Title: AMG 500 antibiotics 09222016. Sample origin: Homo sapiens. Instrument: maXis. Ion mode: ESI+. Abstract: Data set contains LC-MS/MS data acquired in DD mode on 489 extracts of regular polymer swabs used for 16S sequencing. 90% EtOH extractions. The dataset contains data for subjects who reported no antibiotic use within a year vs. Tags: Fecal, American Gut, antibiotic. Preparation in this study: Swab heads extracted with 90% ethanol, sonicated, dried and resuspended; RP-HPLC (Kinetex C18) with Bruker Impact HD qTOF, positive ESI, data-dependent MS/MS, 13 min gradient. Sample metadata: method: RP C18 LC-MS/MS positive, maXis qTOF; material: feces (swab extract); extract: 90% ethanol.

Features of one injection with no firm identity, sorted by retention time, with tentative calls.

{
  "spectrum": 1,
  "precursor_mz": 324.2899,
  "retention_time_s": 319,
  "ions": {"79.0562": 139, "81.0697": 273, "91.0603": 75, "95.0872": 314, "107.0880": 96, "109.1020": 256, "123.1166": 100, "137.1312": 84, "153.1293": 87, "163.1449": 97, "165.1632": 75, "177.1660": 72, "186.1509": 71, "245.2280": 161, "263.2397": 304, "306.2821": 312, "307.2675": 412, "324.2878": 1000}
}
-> The ion is C20H38NO2+. This scan alone may not settle the call.

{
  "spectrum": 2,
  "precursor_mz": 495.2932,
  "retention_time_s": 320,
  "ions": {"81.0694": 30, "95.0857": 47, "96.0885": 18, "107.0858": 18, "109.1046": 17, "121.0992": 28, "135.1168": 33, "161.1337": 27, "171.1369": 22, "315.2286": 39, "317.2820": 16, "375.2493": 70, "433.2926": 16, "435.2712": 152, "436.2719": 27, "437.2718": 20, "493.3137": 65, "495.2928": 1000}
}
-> Tentative composition C25H44NaO8+. (p = 0.66).
Annotated peaks: m/z 81.0694 C6H9+ | m/z 95.0857 C7H11+ | m/z 107.0858 C8H11+ | m/z 135.1168 C10H15+ | m/z 171.1369 C10H19O2+ | m/z 315.2286 C19H32NaO2+ loss of C6H12O6 | m/z 375.2493 C21H36NaO4+ loss of C4H8O4 | m/z 433.2926 C24H42NaO5+ loss of CH2O3 | m/z 435.2712 C23H40NaO6+ loss of C2H4O2 | m/z 495.2928 C25H44NaO8+ precursor

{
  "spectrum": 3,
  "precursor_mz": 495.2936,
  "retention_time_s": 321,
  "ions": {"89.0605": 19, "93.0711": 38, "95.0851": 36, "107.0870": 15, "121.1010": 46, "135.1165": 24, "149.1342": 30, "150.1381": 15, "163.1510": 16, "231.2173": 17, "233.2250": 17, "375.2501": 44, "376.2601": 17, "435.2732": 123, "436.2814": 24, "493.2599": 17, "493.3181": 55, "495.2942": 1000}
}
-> Tentative composition C25H44NaO8+. This scan alone may not settle the call. (p = 0.85).
Annotated peaks: m/z 89.0605 C4H9O2+ | m/z 95.0851 C7H11+ | m/z 121.1010 C9H13+ | m/z 135.1165 C10H15+ | m/z 375.2501 C21H36NaO4+ loss of C4H8O4 | m/z 495.2942 C25H44NaO8+ precursor

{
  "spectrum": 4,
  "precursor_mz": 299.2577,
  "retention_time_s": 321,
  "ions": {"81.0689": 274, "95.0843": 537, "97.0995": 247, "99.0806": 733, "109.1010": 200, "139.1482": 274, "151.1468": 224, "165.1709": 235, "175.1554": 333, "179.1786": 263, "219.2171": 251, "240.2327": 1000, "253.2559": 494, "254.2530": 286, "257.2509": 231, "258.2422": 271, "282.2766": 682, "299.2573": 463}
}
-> Tentative composition C18H35O3+. Much of the strong signal is not assigned to this ion.

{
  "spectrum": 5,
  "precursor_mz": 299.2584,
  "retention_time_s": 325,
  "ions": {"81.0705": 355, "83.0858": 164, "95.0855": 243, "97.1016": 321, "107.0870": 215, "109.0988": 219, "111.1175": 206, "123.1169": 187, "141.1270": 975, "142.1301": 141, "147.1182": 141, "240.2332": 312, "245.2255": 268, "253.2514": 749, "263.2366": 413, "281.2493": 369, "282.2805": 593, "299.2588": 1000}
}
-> Likely formula C18H34O3 ([M+H]+, ion C18H35O3+). (p = 0.85).
Annotated peaks: m/z 81.0705 C6H9+ | m/z 83.0858 C6H11+ | m/z 95.0855 C7H11+ | m/z 97.1016 C7H13+ | m/z 111.1175 C8H15+ loss of C10H20O3 | m/z 123.1169 C9H15+ loss of C9H20O3 | m/z 141.1270 C9H17O+ loss of C9H18O2 | m/z 245.2255 C18H29+ loss of 3 H2O | m/z 253.2514 C17H33O+ loss of CH2O2 | m/z 263.2366 C18H31O+ loss of 2 H2O | m/z 281.2493 C18H33O2+ loss of H2O | m/z 299.2588 C18H35O3+ precursor
Possible structures for C18H34O3 [M+H]+ (probability): 10-Oxooctadecanoic acid, CCCCCCCCC(=O)CCCCCCCCC(=O)O 0.26 | FA 18:1+1O, CCCCCCCCC1OC1CCCCCCCC(=O)O 0.05 | not listed 0.69

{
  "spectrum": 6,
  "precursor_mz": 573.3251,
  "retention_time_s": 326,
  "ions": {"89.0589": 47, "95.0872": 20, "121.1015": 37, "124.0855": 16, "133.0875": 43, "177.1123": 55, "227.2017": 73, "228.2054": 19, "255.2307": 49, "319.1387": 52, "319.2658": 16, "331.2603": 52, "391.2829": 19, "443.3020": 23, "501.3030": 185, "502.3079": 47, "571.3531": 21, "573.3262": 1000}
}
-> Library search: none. No formula scored well. Low-mass fragments fit 121.1015 C9H13+, 89.0589 C4H9O2+. Possible markers: 89.0589 (polyethylene glycol unit).

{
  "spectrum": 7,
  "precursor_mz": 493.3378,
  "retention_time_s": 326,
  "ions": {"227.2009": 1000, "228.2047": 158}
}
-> Tentative composition C25H49O9+. (p = 0.89).
Annotated peaks: m/z 227.2009 C14H27O2+

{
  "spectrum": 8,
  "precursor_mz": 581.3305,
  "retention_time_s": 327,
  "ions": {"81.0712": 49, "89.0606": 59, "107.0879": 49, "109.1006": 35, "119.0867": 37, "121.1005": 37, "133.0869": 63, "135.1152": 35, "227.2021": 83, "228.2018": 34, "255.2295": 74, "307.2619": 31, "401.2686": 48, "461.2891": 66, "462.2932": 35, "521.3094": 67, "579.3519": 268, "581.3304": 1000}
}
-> Tentative composition C26H54NaO10S+. This spectrum alone may not be enough to confirm it.

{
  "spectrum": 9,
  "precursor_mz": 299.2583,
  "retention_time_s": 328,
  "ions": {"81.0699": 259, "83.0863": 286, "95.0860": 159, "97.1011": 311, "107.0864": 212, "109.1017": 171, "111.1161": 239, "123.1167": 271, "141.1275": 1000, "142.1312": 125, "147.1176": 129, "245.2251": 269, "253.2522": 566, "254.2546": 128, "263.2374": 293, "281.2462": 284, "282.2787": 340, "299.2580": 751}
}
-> Likely formula C18H34O3 ([M+H]+, ion C18H35O3+). (p = 0.87).
Annotated peaks: m/z 81.0699 C6H9+ | m/z 83.0863 C6H11+ | m/z 95.0860 C7H11+ | m/z 97.1011 C7H13+ | m/z 107.0864 C8H11+ loss of C10H24O3 | m/z 109.1017 C8H13+ loss of C10H22O3 | m/z 111.1161 C8H15+ loss of C10H20O3 | m/z 123.1167 C9H15+ loss of C9H20O3 | m/z 141.1275 C9H17O+ loss of C9H18O2 | m/z 147.1176 C11H15+ loss of C7H20O3 | m/z 245.2251 C18H29+ loss of 3 H2O | m/z 253.2522 C17H33O+ loss of CH2O2 | m/z 263.2374 C18H31O+ loss of 2 H2O | m/z 281.2462 C18H33O2+ loss of H2O | m/z 299.2580 C18H35O3+ precursor
Possible structures for C18H34O3 [M+H]+ (probability): 10-Oxooctadecanoic acid, CCCCCCCCC(=O)CCCCCCCCC(=O)O 0.26 | FA 18:1+1O, CCCCCCCCC1OC1CCCCCCCC(=O)O 0.05 | not listed 0.69

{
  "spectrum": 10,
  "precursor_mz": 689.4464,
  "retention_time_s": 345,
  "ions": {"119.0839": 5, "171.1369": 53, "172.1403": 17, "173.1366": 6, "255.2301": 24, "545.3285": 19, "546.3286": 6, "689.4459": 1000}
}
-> Likely formula C34H66O12 ([M+Na]+, ion C34H66NaO12+). (p = 0.80).
Annotated peaks: m/z 171.1369 C10H19O2+ | m/z 255.2301 C16H31O2+ | m/z 545.3285 C26H50NaO10+ loss of C8H16O2 | m/z 689.4459 C34H66NaO12+ precursor
Possible structures for C34H66O12 [M+Na]+ (probability): CCCCCCCC(=O)OCCOCCOCCOCCOCCOCCOCCOCCOCCOC(=O)CCCCCCC 0.20 | CCCCC(CC)C(=O)OCCOCCOCCOCCOCCOCCOCCOCCOCCOC(=O)C(CC)CCCC 0.17 | CCCCCCCC(=O)OCCOCCOCCOCCOCCOCCOCCOCCOCCOC(=O)C(CC)CCCC 0.15 | not listed 0.48

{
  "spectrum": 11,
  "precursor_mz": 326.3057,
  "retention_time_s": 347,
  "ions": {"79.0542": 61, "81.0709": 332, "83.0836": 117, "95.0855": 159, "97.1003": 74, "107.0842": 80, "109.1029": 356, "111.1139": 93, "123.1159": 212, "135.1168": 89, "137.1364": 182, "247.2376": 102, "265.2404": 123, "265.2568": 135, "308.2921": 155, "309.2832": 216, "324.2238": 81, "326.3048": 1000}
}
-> Likely formula C20H39NO2 ([M+H]+, ion C20H40NO2+).

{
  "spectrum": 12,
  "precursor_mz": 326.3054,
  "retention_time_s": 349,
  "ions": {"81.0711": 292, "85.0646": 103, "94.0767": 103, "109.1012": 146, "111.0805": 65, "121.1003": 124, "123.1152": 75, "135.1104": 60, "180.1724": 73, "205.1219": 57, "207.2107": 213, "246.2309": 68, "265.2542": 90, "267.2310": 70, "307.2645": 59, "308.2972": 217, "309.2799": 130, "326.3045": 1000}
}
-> The ion is C20H40NO2+.

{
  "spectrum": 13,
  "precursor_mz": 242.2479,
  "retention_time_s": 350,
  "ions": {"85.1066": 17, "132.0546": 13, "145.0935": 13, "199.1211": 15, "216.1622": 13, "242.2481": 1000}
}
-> The ion is C15H32NO+. This scan alone may not settle the call.

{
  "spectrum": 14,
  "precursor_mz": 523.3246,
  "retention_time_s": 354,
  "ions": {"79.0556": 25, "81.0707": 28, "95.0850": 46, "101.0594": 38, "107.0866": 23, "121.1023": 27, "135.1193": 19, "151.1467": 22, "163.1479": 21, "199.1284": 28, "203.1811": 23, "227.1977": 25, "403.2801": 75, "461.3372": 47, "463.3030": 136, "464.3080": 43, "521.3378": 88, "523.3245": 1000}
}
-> Tentative composition C27H48NaO8+. (p = 0.58).
Annotated peaks: m/z 81.0707 C6H9+ | m/z 95.0850 C7H11+ | m/z 101.0594 C5H9O2+ | m/z 163.1479 C12H19+ | m/z 403.2801 C23H40NaO4+ loss of C4H8O4 | m/z 463.3030 C25H44NaO6+ loss of C2H4O2 | m/z 523.3245 C27H48NaO8+ precursor
Possible structures for C27H48O8 [M+Na]+ (probability): 2,3-diacetyloxypropyl 12-acetyloxyoctadecanoate, CCCCCCC(CCCCCCCCCCC(=O)OCC(COC(C)=O)OC(C)=O)OC(C)=O 0.41 | CCCCCCCC(CCCCCCCCCC(=O)OCC(COC(C)=O)OC(C)=O)OC(C)=O 0.03 | not listed 0.56

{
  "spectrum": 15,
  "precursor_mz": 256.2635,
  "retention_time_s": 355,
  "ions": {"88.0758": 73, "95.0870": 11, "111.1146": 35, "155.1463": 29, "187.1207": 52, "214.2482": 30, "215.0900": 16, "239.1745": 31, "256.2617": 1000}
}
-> Likely formula C16H33NO ([M+H]+, ion C16H34NO+).

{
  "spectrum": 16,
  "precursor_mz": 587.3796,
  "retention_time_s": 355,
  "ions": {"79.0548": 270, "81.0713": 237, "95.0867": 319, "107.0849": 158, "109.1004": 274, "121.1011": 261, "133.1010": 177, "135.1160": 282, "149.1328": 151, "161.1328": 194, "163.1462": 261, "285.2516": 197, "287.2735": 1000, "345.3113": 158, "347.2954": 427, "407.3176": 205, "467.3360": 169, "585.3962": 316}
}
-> Tentative composition C31H55O10+. (p = 0.63).
Annotated peaks: m/z 79.0548 C6H7+ | m/z 107.0849 C8H11+ | m/z 109.1004 C8H13+ | m/z 121.1011 C9H13+ | m/z 133.1010 C10H13+ | m/z 135.1160 C10H15+ | m/z 149.1328 C11H17+ | m/z 161.1328 C12H17+ | m/z 287.2735 C21H35+ | m/z 347.2954 C23H39O2+ | m/z 407.3176 C25H43O4+ loss of C6H12O6 | m/z 467.3360 C27H47O6+ loss of C4H8O4

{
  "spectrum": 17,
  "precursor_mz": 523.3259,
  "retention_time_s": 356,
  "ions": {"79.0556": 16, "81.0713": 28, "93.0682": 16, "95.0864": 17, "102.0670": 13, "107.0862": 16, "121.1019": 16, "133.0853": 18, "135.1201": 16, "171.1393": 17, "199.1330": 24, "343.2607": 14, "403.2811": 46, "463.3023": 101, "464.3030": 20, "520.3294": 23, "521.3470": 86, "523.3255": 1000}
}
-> Tentative composition C27H48NaO8+. This scan alone may not settle the call. (p = 0.80).
Annotated peaks: m/z 95.0864 C7H11+ | m/z 107.0862 C8H11+ | m/z 121.1019 C9H13+ | m/z 199.1330 C11H19O3+ | m/z 343.2607 C21H36NaO2+ loss of C6H12O6 | m/z 403.2811 C23H40NaO4+ loss of C4H8O4 | m/z 463.3023 C25H44NaO6+ loss of C2H4O2 | m/z 523.3255 C27H48NaO8+ precursor
Possible structures for C27H48O8 [M+Na]+ (probability): 2,3-diacetyloxypropyl 12-acetyloxyoctadecanoate, CCCCCCC(CCCCCCCCCCC(=O)OCC(COC(C)=O)OC(C)=O)OC(C)=O 0.28 | CCCCCCCC(CCCCCCCCCC(=O)OCC(COC(C)=O)OC(C)=O)OC(C)=O 0.03 | not listed 0.69

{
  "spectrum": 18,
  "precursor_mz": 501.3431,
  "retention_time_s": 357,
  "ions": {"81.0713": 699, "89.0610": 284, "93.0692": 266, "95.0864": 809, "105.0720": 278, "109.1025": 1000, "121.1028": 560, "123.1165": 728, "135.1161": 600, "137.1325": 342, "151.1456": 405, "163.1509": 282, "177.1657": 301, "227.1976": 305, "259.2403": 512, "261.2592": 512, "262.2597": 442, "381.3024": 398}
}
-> Tentative composition C27H49O8+. This ion alone may not settle the call.

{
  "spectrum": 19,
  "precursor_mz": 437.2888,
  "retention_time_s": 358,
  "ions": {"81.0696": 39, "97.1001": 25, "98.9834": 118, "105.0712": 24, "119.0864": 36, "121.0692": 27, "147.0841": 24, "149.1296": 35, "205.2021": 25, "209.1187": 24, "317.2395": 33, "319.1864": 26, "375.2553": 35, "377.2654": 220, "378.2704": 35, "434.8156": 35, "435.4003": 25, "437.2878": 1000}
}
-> Tentative composition C23H42NaO6+. This scan alone may not settle the call. (p = 0.81).
Annotated peaks: m/z 81.0696 C6H9+ | m/z 97.1001 C7H13+ | m/z 119.0864 C9H11+ | m/z 319.1864 C17H28NaO4+ loss of C6H14O2 | m/z 377.2654 C21H38NaO4+ loss of C2H4O2 | m/z 437.2878 C23H42NaO6+ precursor

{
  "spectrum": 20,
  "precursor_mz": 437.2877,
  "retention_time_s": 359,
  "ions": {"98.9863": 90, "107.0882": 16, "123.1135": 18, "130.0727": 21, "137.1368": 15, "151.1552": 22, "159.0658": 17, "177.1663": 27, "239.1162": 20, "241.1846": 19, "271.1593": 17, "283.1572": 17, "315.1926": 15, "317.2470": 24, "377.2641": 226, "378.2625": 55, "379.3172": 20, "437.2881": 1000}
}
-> Tentative composition C23H42NaO6+. (p = 0.83).
Annotated peaks: m/z 159.0658 C7H11O4+ | m/z 377.2641 C21H38NaO4+ loss of C2H4O2 | m/z 437.2881 C23H42NaO6+ precursor

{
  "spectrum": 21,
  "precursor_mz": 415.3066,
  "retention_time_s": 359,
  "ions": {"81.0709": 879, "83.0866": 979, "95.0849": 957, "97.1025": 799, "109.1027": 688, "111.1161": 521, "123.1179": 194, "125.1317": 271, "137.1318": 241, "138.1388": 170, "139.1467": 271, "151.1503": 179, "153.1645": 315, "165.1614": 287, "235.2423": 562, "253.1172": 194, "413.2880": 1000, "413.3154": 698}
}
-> Tentative composition C23H43O6+. This ion alone may not settle the call.

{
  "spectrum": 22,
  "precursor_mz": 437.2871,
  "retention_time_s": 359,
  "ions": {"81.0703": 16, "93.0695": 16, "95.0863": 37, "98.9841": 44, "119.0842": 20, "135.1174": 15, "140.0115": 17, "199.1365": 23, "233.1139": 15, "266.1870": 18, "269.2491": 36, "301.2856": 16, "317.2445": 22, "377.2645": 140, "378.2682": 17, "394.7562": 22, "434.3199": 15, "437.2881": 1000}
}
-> Tentative composition C23H42NaO6+. (p = 0.60).
Annotated peaks: m/z 81.0703 C6H9+ | m/z 93.0695 C7H9+ | m/z 95.0863 C7H11+ | m/z 135.1174 C10H15+ | m/z 233.1139 C12H18NaO3+ | m/z 266.1870 C16H26O3+• | m/z 269.2491 C17H33O2+ loss of C6H9NaO4 | m/z 317.2445 C19H34NaO2+ loss of C4H8O4 | m/z 377.2645 C21H38NaO4+ loss of C2H4O2 | m/z 437.2881 C23H42NaO6+ precursor

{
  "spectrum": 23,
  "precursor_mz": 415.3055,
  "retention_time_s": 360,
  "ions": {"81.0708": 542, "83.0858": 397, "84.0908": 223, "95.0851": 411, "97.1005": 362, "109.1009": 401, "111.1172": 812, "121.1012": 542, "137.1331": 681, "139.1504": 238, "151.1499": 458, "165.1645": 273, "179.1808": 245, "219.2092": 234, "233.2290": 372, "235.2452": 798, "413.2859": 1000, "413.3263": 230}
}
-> Tentative composition C23H43O6+. (p = 0.65).
Annotated peaks: m/z 81.0708 C6H9+ | m/z 83.0858 C6H11+ | m/z 95.0851 C7H11+ | m/z 97.1005 C7H13+ | m/z 109.1009 C8H13+ | m/z 111.1172 C8H15+ | m/z 121.1012 C9H13+ | m/z 137.1331 C10H17+ | m/z 165.1645 C12H21+ | m/z 219.2092 C16H27+ loss of C7H16O6

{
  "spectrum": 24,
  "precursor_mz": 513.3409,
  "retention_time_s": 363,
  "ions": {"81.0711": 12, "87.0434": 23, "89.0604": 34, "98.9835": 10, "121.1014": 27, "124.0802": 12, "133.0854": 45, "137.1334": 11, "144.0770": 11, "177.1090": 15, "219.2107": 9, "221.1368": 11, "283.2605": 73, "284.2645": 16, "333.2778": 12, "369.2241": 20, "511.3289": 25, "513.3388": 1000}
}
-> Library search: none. No formula scored well. Mass differences fit C6H12O6 to 333.2778. Low-mass fragments fit 137.1334 C10H17+, 121.1014 C9H13+, 89.0604 C4H9O2+, 87.0434 C4H7O2+. Possible markers: 89.0604 (polyethylene glycol unit).

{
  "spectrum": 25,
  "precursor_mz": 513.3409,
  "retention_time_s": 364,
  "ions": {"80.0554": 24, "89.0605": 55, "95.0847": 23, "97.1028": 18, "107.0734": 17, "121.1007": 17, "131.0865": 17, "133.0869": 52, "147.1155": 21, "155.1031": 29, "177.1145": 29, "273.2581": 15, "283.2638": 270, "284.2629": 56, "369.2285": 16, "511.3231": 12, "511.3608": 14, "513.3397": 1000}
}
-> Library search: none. No formula scored well. Low-mass fragments fit 133.0869 C6H13O3+, 131.0865 C10H11+, 121.1007 C9H13+, 89.0605 C4H9O2+. Possible markers: 133.0869 (polyethylene glycol unit), 89.0605 (polyethylene glycol unit).
